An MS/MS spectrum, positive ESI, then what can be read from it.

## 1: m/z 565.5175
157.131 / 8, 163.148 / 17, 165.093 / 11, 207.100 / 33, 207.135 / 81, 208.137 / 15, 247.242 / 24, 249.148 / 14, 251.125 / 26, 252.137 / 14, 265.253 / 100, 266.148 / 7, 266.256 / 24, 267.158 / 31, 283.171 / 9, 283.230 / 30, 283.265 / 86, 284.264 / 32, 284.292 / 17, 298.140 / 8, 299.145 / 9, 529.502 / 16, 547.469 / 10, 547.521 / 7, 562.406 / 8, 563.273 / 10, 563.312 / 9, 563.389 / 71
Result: Best ion formula, uncertain: C36H69O4+. Eluted at 7.8 min.

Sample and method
Organism or sample type: Homo sapiens
Instrument: maXis
Preparation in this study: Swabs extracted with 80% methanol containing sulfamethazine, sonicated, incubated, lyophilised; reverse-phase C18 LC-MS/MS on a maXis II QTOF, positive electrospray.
Material: skin swab
Clinical group: deceased
Treatment: decomposition of donor body outdoors
Method: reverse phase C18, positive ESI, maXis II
Extract: 80% methanol
Dataset: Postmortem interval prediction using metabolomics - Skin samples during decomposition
